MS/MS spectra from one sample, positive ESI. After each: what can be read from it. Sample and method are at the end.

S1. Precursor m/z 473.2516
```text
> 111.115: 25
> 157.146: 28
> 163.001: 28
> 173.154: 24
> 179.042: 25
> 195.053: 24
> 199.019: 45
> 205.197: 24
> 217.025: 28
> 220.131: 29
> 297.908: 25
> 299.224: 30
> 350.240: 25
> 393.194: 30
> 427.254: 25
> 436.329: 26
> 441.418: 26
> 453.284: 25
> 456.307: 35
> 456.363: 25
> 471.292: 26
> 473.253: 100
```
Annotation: Ion formula probably C25H38NaO7+. This scan alone may not settle the call. RT = 5.5 min

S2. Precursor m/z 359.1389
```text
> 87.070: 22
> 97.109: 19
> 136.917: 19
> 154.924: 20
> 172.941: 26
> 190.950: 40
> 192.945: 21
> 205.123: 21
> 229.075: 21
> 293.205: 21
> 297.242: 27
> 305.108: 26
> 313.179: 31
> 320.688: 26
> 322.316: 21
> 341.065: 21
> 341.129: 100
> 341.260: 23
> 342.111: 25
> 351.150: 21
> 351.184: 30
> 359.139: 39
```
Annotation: Precursor loses NH3 to 342.111, H2O to 341.129, 3 H2O to 305.108. RT = 5.5 min

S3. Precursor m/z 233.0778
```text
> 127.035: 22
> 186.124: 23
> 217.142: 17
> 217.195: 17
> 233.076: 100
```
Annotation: Ion formula probably C11H14NaO4+. This ion alone may not settle the call. RT = 5.5 min

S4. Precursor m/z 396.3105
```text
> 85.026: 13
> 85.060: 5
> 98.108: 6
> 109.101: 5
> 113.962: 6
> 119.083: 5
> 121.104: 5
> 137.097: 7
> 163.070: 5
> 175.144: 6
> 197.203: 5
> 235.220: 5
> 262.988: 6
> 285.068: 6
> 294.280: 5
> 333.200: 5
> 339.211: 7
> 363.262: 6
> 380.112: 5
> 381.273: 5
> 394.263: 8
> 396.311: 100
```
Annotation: Ion formula probably C23H42NO4+. This scan alone may not settle the call. RT = 5.6 min

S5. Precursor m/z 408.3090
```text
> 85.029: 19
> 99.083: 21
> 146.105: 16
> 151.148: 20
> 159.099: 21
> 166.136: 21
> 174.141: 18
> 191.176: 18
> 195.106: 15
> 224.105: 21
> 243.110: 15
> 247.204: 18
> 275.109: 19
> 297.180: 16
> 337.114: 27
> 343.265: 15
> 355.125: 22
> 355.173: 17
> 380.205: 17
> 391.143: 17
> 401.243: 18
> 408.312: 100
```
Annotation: Ion formula probably C24H42NO4+. This scan alone may not settle the call. RT = 5.6 min

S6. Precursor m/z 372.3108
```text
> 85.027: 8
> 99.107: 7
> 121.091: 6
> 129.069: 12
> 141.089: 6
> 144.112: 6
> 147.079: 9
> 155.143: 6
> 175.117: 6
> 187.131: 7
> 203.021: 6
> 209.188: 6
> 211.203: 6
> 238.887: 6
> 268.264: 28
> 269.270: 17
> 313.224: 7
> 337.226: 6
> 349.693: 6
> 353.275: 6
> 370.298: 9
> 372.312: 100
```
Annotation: Ion formula probably C21H42NO4+. RT = 5.6 min

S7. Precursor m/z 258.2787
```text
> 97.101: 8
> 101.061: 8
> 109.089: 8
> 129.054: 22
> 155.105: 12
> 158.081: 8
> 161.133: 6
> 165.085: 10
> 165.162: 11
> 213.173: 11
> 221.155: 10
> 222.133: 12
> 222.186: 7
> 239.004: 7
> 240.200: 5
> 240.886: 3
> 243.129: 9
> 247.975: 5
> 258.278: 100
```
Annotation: Ion formula C16H36NO+; adduct and structure open. This scan alone may not settle the call. RT = 5.6 min

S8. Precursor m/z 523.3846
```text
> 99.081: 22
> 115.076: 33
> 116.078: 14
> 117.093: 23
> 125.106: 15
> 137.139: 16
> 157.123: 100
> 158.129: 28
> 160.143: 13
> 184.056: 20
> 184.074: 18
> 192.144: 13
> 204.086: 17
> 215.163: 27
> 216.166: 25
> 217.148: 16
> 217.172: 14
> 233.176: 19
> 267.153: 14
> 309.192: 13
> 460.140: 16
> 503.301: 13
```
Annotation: Ion formula probably C27H55O9+. Some main peaks are unassigned, so the spectrum may be mixed. RT = 5.6 min

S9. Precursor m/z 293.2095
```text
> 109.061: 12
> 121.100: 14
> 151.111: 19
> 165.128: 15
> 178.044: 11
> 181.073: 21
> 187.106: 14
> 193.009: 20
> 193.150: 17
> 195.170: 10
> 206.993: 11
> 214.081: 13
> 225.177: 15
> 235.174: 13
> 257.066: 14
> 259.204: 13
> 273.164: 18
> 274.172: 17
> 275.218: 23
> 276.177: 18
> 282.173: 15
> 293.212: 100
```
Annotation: Ion formula probably C18H29O3+. This scan alone may not settle the call. Some main peaks are unassigned, so the spectrum may be mixed. RT = 5.6 min

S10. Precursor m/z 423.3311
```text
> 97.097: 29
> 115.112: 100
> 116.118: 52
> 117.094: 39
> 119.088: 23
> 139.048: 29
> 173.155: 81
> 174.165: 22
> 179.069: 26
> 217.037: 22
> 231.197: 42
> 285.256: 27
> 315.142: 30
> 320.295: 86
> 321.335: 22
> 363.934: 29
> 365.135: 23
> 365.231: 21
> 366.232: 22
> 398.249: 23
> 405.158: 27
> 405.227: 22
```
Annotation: Ion formula probably C22H47O7+. RT = 5.6 min

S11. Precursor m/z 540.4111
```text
> 99.081: 17 (C6H11O+)
> 101.096: 8 (C6H13O+)
> 115.077: 9
> 117.073: 6
> 117.090: 14 (C6H13O2+)
> 137.064: 7
> 157.121: 48 (C9H17O2+)
> 158.123: 26
> 175.132: 30 (C9H19O3+)
> 192.135: 6
> 215.164: 28 (C12H23O3+)
> 233.173: 6 (C12H25O4+)
> 251.181: 10 (C19H23+)
> 273.203: 13 (C15H29O4+)
> 291.214: 5 (C15H31O5+)
> 367.266: 7 (C18H39O7+)
> 493.772: 5
> 523.301: 7
> 523.383: 55 (C27H55O9+)
> 524.386: 18
> 532.116: 6
> 540.410: 100 (precursor)
```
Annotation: C27H58NO9+; most likely C27H54O9 as [M+NH4]+. No structure assigned. (p = 0.89). RT = 5.6 min.
Possible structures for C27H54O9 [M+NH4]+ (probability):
  C=CCOCC(C)OCC(C)OCC(C)OCC(C)OCC(C)OCC(C)OCC(C)OCC(C)O (in silico): 0.14
  CCC(C)(C)C(=O)OCCCOCCCOCCCOCCCOCCCOCCCOCCCO: 0.08
  C=CCOC(C)COC(C)COC(C)COC(C)COC(C)COC(C)COC(C)COC(C)CO (in silico): 0.06
  other: 0.72

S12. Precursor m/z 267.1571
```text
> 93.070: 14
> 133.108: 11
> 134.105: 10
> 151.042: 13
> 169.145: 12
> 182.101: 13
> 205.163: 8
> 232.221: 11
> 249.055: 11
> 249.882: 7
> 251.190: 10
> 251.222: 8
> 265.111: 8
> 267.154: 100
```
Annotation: Ion formula C13H24NaO4+; adduct and structure open. This ion alone may not settle the call. RT = 5.6 min

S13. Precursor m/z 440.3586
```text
> 98.069: 13
> 101.096: 10 (C6H13O+)
> 109.103: 12 (C8H13+)
> 111.078: 12
> 115.112: 26 (C7H15O+)
> 157.121: 11 (C9H17O2+)
> 173.153: 57 (C10H21O2+)
> 175.132: 11 (C9H19O3+)
> 176.141: 20
> 191.156: 11
> 193.143: 10 (C9H21O4+)
> 223.075: 13
> 231.197: 28 (C13H27O3+)
> 249.203: 18 (C13H29O4+)
> 293.129: 11
> 293.215: 10
> 378.254: 12
> 415.209: 12
> 423.332: 100 (C22H47O7+)
> 424.337: 26
> 425.339: 10
> 440.360: 54 (precursor)
```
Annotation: C22H50NO7+; most likely C22H46O7 as [M+NH4]+. No structure assigned. Likely class: Organooxygen compounds. This scan alone may not settle the call. (p = 0.86). RT = 5.6 min.
Possible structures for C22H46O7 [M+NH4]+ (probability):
  CCCCOCC(C)OCC(C)OCC(C)OCC(C)OCC(C)OCC(C)O: 0.34
  CCCCOC(C)COC(C)COC(C)COC(C)COC(C)COC(C)CO: 0.15
  CC(C)COC(C)COC(C)COC(C)COC(C)COC(C)COC(C)CO: 0.07
  other: 0.44

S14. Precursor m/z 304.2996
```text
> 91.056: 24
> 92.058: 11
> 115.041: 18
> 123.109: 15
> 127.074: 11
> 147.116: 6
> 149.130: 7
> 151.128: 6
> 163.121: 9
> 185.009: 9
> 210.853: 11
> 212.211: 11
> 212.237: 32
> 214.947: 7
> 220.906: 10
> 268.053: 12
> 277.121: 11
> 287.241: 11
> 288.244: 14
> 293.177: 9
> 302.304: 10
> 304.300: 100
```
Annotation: Ion formula probably C21H38N+. RT = 5.7 min

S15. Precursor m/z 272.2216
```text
> 85.067: 13
> 90.054: 74 (C3H8NO2+)
> 91.056: 25
> 95.086: 30 (C7H11+)
> 105.070: 17 (C8H9+)
> 107.084: 15 (C8H11+)
> 109.104: 23
> 163.147: 13 (C12H19+)
> 165.156: 11
> 173.133: 28 (C13H17+)
> 181.158: 21 (C12H21O+)
> 185.147: 10
> 209.153: 18 (C13H21O2+)
> 219.212: 25
> 220.217: 11
> 227.200: 11 (C14H27O2+)
> 237.223: 13
> 245.178: 30
> 246.176: 21
> 254.102: 18
> 255.218: 12
> 272.219: 100
```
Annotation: Ion formula probably C15H30NO3+. (p = 0.82). RT = 5.7 min

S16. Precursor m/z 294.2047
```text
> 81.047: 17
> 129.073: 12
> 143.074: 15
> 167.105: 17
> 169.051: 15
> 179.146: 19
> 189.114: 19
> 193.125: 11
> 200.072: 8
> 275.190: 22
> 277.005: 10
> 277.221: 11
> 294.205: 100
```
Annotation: Ion formula C15H29NNaO3+; adduct and structure open. This ion alone may not settle the call. RT = 5.7 min

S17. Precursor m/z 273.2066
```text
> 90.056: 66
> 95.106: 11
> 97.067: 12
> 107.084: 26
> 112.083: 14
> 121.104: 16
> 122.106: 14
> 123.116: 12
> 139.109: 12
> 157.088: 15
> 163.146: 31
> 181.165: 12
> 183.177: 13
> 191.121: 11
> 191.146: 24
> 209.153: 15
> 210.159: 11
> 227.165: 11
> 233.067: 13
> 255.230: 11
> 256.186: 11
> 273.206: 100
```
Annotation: Precursor loses C2H6O to 227.165. RT = 5.8 min

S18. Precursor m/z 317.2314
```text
> 81.074: 14
> 91.052: 17
> 111.080: 15 (C7H11O+)
> 112.087: 12
> 125.092: 12
> 133.110: 12
> 150.065: 12
> 163.148: 45 (C12H19+)
> 181.157: 12 (C12H21O+)
> 217.198: 13
> 235.206: 12 (C16H27O+)
> 241.160: 17
> 271.189: 64 (C15H27O4+)
> 272.195: 17
> 273.205: 39 (C15H29O4+)
> 274.207: 32
> 281.241: 18
> 299.168: 17
> 299.222: 100 (C17H31O4+)
> 300.226: 51
> 301.228: 15
> 315.200: 15
```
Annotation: C17H33O5+; most likely C17H32O5 as [M+H]+. No structure assigned. This scan alone may not settle the call. (p = 0.92). RT = 5.8 min

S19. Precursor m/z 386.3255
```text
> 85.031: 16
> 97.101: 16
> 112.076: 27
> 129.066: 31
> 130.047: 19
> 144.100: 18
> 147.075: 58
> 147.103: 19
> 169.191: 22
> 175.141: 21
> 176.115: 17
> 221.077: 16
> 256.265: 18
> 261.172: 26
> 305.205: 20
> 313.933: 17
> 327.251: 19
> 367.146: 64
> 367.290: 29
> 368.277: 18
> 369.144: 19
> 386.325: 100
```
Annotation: Ion formula probably C22H44NO4+. This scan alone may not settle the call. Some main peaks are unassigned, so the spectrum may be mixed. RT = 5.8 min

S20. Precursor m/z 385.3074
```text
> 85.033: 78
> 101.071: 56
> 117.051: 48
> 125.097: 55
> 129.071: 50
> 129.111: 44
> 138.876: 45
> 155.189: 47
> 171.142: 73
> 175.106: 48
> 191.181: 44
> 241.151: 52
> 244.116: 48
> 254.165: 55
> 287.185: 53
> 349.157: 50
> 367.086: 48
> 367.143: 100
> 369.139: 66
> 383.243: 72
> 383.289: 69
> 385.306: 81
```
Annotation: Ion formula probably C21H41N2O4+. This scan alone may not settle the call. Some main peaks are unassigned, so the spectrum may be mixed. RT = 5.8 min

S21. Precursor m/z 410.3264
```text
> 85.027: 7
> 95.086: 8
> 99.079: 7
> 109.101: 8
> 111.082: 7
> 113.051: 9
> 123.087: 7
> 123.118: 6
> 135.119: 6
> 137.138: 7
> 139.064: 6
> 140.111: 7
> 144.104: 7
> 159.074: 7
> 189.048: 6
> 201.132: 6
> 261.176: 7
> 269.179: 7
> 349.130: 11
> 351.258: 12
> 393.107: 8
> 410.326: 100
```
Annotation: Ion formula probably C24H44NO4+. This scan alone may not settle the call. RT = 5.9 min

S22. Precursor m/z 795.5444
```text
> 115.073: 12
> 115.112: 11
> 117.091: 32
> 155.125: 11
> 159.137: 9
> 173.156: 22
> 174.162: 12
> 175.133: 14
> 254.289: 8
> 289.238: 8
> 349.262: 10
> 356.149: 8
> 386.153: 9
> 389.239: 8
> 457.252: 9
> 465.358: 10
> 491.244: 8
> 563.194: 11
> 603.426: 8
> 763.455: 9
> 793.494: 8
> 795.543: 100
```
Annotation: Ion formula probably C39H80NaO14+. This ion alone may not settle the call. RT = 5.9 min

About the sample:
Organism: Homo sapiens
Instrument: maXis
Clinical group: healthy
Time: Week 8
Material: skin swab, armpit
Method: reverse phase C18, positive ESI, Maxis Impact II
Study: Lululemon clothes study
MassIVE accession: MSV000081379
